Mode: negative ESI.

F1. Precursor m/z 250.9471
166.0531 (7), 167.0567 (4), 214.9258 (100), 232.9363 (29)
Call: Likely inorganic or metal-containing ion. Confidence 0.80. Observed at 817 s. Energy setting: 35.

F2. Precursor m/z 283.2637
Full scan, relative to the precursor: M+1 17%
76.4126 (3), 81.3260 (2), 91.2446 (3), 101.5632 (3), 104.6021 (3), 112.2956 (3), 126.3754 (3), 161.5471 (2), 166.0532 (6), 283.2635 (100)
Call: Composition C18H35O2-; not identified further. A better scan would help confirm this. Observed at 790 s. Energy setting: 35.

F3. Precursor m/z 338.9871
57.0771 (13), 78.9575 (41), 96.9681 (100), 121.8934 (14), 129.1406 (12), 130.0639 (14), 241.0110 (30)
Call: Composition C6H13O12P2-; not identified further. A better scan would help confirm this. Observed at 763 s. Energy setting: 35.

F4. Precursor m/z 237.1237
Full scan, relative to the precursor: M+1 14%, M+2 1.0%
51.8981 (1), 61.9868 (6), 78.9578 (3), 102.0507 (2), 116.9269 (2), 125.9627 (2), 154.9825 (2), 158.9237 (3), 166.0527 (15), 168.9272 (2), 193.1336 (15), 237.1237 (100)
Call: Tentative composition C12H17N2O3-. A better scan would help confirm this. Observed at 774 s. Energy setting: 35.

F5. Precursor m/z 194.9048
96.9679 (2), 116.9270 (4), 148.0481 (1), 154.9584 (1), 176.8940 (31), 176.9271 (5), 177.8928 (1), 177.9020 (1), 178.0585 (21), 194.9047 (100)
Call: Likely inorganic or metal-containing ion. Confidence 0.80. Observed at 800 s. Energy setting: 35.

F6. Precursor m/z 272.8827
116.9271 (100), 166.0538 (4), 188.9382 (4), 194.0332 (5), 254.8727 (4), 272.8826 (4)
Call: Likely inorganic or metal-containing ion. Confidence 0.80. Observed at 780 s. Energy setting: 35.

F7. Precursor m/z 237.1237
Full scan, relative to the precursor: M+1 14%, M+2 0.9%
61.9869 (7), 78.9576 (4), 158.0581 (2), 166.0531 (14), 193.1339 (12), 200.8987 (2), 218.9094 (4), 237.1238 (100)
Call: Tentative composition C12H17N2O3-. A better scan would help confirm this. Observed at 800 s. Energy setting: 35.

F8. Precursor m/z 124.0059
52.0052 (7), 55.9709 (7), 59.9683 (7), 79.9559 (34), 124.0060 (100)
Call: Likely inorganic or metal-containing ion. Confidence 0.65. Observed at 770 s. Energy setting: 35.

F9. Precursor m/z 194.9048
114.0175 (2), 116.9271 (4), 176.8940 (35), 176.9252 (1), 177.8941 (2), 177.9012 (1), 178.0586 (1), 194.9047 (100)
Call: Likely inorganic or metal-containing ion. Confidence 0.80. Observed at 761 s. Energy setting: 35.

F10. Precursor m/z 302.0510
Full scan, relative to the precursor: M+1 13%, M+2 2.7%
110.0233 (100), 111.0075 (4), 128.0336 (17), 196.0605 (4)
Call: Composition C11H12NO9-; not identified further. Another ion of the same compound would help confirm this. Observed at 773 s. Energy setting: 35.

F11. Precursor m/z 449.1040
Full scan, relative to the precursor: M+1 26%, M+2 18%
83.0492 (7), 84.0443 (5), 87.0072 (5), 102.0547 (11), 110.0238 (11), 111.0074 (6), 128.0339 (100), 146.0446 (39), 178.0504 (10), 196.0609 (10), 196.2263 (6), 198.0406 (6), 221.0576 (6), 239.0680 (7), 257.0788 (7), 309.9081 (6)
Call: Tentative composition C16H21N2O13-. Observed at 817 s. Energy setting: 35.

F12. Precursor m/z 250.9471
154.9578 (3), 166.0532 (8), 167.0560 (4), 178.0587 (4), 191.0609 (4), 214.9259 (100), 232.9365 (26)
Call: Likely inorganic or metal-containing ion. Confidence 0.80. Observed at 793 s. Energy setting: 35.

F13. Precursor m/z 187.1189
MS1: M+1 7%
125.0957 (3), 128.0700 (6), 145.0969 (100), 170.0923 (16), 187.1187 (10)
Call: [M-H]- of C7H16N4O2; best candidate, uncertain: Homoarginine, N=C(N)NCCCCC(N)C(=O)O. Observed at 804 s. Energy setting: 35.

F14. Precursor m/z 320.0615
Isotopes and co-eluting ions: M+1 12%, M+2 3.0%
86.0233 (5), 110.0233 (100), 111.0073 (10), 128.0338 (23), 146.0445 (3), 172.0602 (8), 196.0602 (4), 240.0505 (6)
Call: Tentative composition C11H14NO10-. Another ion of the same compound would help confirm this. Observed at 767 s. Energy setting: 35.

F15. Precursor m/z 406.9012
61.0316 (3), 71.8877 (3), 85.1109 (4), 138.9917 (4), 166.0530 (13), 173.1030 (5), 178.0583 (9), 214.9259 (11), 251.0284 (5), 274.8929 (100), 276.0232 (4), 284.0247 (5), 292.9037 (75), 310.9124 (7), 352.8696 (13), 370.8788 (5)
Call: Likely inorganic or metal-containing ion. Confidence 0.80. Observed at 797 s. Energy setting: 35.

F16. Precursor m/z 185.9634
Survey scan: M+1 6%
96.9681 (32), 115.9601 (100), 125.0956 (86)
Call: Likely inorganic or metal-containing ion. A better scan would help confirm this. Confidence 0.78. Observed at 787 s. Energy setting: 35.

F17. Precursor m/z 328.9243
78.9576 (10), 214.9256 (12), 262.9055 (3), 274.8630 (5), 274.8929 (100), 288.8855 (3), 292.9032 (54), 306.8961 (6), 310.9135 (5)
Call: Likely inorganic or metal-containing ion. Confidence 0.80. Observed at 820 s. Energy setting: 35.

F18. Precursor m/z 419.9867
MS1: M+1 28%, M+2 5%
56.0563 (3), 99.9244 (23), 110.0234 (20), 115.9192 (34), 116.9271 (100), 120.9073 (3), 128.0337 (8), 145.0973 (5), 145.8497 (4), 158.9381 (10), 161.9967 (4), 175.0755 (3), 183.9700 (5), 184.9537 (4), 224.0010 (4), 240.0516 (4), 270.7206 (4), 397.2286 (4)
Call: Likely inorganic or metal-containing ion. Confidence 0.80. Observed at 764 s. Energy setting: 35.

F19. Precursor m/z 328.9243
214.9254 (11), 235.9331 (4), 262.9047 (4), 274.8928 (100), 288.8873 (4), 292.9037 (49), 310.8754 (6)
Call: Likely inorganic or metal-containing ion. Confidence 0.80. Observed at 796 s. Energy setting: 35.

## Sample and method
Source: Mus musculus
MS platform: Thermo Q Exactive Orbitrap
Preparation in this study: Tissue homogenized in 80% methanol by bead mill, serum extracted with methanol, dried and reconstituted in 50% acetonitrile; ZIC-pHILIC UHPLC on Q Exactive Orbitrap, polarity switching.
Sample metadata: genotype: wild type dam; time: embryonic day 15; treatment: 13C-glucose infusion of dam for 3 hours; material: fetal brain; health: normal pregnancy (euglycemic)
Project: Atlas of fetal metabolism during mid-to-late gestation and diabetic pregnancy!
